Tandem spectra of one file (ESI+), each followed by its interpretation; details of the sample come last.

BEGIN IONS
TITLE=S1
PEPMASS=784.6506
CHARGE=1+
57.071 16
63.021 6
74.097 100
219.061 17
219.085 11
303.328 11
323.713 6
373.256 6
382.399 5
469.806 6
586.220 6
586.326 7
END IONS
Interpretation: Low-mass fragments fit 74.097 C4H12N+, 57.071 C4H9+. RT 5.9 min.

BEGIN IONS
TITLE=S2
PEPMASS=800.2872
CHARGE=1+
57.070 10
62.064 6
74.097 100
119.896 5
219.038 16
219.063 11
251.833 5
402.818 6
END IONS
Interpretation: Low-mass fragments fit 74.097 C4H12N+, 57.070 C4H9+. RT 6.7 min.

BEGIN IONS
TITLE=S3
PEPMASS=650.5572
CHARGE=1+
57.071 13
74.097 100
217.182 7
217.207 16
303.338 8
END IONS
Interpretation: Candidate ion formulas, none certain: C36H76NO8+, score 0.14. Low-mass fragments fit 74.097 C4H12N+. RT 5.9 min.

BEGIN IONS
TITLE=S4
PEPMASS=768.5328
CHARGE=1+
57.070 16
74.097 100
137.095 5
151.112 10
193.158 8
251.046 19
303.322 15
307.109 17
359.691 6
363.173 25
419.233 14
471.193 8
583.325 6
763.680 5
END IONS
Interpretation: Low-mass fragments fit 151.112 C10H15O+, 74.097 C4H12N+, 57.070 C4H9+. RT 6.5 min.

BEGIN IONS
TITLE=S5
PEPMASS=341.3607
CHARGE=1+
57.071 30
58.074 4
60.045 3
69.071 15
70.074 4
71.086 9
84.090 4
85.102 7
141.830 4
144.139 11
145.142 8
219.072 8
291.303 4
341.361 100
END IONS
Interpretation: Low-mass fragments fit 85.102 C6H13+. RT 6.1 min.

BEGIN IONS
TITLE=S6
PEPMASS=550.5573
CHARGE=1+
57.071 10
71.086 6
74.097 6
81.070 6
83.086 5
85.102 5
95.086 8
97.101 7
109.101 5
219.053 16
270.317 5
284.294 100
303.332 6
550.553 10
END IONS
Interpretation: Low-mass fragments fit 97.101 C7H13+, 95.086 C7H11+, 85.102 C6H13+, 83.086 C6H11+, 81.070 C6H9+, 74.097 C4H12N+, 71.086 C5H11+. RT 6.7 min.

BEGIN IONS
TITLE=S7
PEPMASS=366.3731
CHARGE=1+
55.055 18 C4H7+
57.071 34 C4H9+
71.086 21 C5H11+
72.081 12 C4H10N+
84.081 13 C5H10N+
85.102 10 C6H13+
114.128 17 C7H16N+
124.112 18 C8H14N+
138.128 19 C9H16N+
142.122 19 C8H16NO+
296.331 15
338.378 15
349.370 12
366.373 100 C24H48NO+ (precursor)
END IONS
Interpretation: Tentative composition C24H48NO+. RT 6.5 min.

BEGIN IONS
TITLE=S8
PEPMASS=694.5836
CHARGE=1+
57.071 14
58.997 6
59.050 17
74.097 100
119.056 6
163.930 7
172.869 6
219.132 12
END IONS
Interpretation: Candidate ion formulas, none certain: C38H80NO9+, score 0.16. Low-mass fragments fit 74.097 C4H12N+. RT 5.9 min.

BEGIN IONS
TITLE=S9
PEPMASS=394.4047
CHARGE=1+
55.055 13 C4H7+
57.071 20 C4H9+
71.086 14 C5H11+
72.082 11 C4H10N+
84.081 10 C5H10N+
96.081 10 C6H10N+
114.128 9 C7H16N+
124.112 13 C8H14N+
138.128 11 C9H16N+
142.123 13 C8H16NO+
324.364 11 C22H46N+ loss of C4H6O
366.410 10 C25H52N+ loss of CO
377.403 11
394.404 100 C26H52NO+ (precursor)
END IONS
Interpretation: C26H52NO+; most likely C26H51NO as [M+H]+. No structure assigned. RT 7.0 min.

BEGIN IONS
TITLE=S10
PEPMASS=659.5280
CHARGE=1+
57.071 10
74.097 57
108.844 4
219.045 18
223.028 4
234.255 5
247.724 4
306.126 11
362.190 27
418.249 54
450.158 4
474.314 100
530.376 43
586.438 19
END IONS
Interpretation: Low-mass fragments fit 74.097 C4H12N+, 57.071 C4H9+. RT 6.9 min.

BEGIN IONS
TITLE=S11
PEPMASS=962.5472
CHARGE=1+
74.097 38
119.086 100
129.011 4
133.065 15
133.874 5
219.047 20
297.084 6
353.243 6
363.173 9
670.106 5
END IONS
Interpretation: Low-mass fragments fit 119.086 C9H11+, 74.097 C4H12N+. RT 6.8 min.

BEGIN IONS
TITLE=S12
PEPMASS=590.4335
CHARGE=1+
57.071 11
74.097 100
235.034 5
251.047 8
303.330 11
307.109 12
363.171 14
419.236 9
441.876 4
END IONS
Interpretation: Low-mass fragments fit 74.097 C4H12N+, 57.071 C4H9+. RT 6.1 min.

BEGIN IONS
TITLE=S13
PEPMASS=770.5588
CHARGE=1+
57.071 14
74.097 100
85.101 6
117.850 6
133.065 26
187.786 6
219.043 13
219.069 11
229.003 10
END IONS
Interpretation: Low-mass fragments fit 85.101 C6H13+, 74.097 C4H12N+. RT 6.4 min.

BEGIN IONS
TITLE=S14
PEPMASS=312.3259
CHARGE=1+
57.071 22 C4H9+
71.086 14 C5H11+
85.102 7 C6H13+
88.076 42 C4H10NO+
102.092 6 C5H12NO+
303.324 2
312.326 100 C20H42NO+ (precursor)
END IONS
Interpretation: [M+H]+ of C20H41NO; a weak lead is Icosanamide, CCCCCCCCCCCCCCCCCCCC(N)=O or something close to it. RT 6.1 min.
Possible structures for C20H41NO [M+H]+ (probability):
Icosanamide, CCCCCCCCCCCCCCCCCCCC(N)=O: 0.35
something else: 0.65

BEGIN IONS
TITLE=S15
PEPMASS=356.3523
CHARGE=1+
57.071 21 C4H9+
67.055 14 C5H7+
69.071 13 C5H9+
71.086 12 C5H11+
82.066 26 C5H8N+
99.081 23 C6H11O+
100.076 95 C5H10NO+
114.092 10 C6H12NO+
294.316 27 C20H40N+ loss of C2H6O2
303.343 10
306.316 19 C21H40N+ loss of CH6O2
324.326 100
338.342 26 C22H44NO+ loss of H2O
356.351 66 C22H46NO2+ (precursor)
END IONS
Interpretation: C22H46NO2+; most likely C22H45NO2 as [M+H]+. No structure assigned. RT 6.0 min.

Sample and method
Organism or sample type: Staphylococcus
MS platform: Q Exactive HF
Preparation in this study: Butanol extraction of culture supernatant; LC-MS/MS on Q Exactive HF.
This injection: medium: TSB
Data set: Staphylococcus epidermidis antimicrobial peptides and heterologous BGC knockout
Tags: Antimicrobial Peptides, Non-targeted Metabolomics
MassIVE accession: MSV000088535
